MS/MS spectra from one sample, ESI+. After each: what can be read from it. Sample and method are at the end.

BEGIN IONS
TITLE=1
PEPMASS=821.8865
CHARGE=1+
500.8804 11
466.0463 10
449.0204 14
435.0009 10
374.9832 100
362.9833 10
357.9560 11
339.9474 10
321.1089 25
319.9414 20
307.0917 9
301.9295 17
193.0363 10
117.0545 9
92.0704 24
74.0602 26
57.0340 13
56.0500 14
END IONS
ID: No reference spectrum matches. Formula: undetermined. Low-mass fragments fit 117.0545 C5H9O3+, 92.0704 C3H10NO2+, 74.0602 C3H8NO+, 57.0340 C3H5O+, 56.0500 C3H6N+. Eluted at 0.4 min.

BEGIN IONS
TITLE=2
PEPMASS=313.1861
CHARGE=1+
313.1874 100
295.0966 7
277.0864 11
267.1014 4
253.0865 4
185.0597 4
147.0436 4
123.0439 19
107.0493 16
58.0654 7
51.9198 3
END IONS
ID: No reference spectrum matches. Formula: undetermined. Low-mass fragments fit 107.0493 C7H7O+, 58.0654 C3H8N+. Eluted at 2.2 min.

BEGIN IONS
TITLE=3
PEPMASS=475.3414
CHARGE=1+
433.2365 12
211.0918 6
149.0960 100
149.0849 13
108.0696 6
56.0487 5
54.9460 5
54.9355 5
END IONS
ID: Tentative composition C29H47O5+. Eluted at 6.2 min.
Assigned peaks: 149.0960 C10H13O+

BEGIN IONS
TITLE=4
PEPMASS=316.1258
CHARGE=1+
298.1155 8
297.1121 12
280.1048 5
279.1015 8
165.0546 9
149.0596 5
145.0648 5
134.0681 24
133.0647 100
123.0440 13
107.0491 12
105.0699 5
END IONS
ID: Tentatively 6-Hydroxyenterolactone, O=C1OCC(Cc2cccc(O)c2)C1Cc1cc(O)ccc1O or a related isomer (C18H18O5, [M+H]+). What was isolated is the M+1 isotope of that ion. Eluted at 3.6 min.

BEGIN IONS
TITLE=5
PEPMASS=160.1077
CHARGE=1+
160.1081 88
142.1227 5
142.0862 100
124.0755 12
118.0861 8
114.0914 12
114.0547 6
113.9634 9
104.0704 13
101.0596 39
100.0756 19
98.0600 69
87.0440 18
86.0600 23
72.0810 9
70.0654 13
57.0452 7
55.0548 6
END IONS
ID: Likely formula C6H13N3O2 ([M+H]+, ion C6H14N3O2+). Eluted at 0.4 min.
Assigned peaks: 55.0548 C4H7+; 57.0452 C2H5N2+; 70.0654 C4H8N+; 72.0810 C4H10N+; 86.0600 C4H8NO+; 87.0440 C4H7O2+; 98.0600 C5H8NO+; 100.0756 C5H10NO+; 101.0596 C5H9O2+; 104.0704 C4H10NO2+; 114.0547 C5H8NO2+; 118.0861 C5H12NO2+; 160.1081 precursor
Ranked candidates for C6H13N3O2 [M+H]+: delta-guanidinovaleric acid, N=C(N)NCCCCC(=O)O, p=14%; none of these, p=86%

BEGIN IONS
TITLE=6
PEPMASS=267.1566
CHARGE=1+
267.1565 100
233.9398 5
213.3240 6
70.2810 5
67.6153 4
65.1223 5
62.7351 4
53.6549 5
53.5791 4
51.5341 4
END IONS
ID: Tentative composition C13H24NaO4+. This ion alone may not settle the call. Eluted at 1.9 min.

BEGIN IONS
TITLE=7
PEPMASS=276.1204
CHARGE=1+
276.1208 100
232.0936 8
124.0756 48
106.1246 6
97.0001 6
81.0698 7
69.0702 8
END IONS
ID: Tentative composition C13H19NNaO4+. Eluted at 3.2 min.
Assigned peaks: 69.0702 C5H9+; 81.0698 C6H9+; 124.0756 C7H10NO+; 232.0936 C11H15NNaO3+; 276.1208 precursor
Ranked candidates for C13H19NO4 [M+Na]+: CCOC(=O)Cc1c(C(=O)OCC)c(C)cn1C, p=12%; none of these, p=88%

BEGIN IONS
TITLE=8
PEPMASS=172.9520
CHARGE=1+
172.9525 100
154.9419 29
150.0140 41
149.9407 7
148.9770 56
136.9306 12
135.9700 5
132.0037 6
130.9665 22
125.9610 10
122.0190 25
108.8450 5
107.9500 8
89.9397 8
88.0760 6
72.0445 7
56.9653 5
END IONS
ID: Reads as inorganic or metal-containing ion. Eluted at 0.8 min.

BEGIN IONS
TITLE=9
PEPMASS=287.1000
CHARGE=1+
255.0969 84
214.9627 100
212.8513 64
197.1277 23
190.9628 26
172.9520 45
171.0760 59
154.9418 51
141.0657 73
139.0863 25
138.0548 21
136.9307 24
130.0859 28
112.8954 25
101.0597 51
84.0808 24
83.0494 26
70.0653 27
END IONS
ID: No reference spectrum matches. Formula: undetermined. Low-mass fragments fit 171.0760 C7H11N2O3+, 141.0657 C6H9N2O2+, 139.0863 C7H11N2O+, 138.0548 C7H8NO2+, 130.0859 C6H12NO2+, 101.0597 C5H9O2+, 84.0808 C5H10N+, 83.0494 C5H7O+, 70.0653 C4H8N+. Eluted at 0.3 min.

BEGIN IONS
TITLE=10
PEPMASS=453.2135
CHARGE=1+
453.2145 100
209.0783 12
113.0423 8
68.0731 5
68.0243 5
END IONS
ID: Tentative composition C27H30N2NaO3+. This ion alone may not settle the call. Eluted at 5.2 min.

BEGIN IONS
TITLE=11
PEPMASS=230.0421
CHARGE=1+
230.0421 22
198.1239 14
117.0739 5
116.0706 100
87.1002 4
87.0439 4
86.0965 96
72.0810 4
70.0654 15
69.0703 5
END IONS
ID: Tentative composition C10H9NNaO4+. This ion alone may not settle the call. Some main peaks are unassigned, so the spectrum may be mixed. Eluted at 0.7 min.

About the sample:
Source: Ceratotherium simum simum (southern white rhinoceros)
MS platform: Q Exactive
Preparation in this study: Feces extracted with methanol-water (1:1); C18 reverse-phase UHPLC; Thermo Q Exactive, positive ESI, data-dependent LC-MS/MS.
Run details: sex: female; latitude and longitude as deposited: 32.88 N, 117.23 W; health: healthy; extract: methanol-water (1:1); method: C18 reverse phase, positive ESI, Q Exactive; setting: zoo; material: feces
Title: SD Zoo - Rhino fecal samples 2019
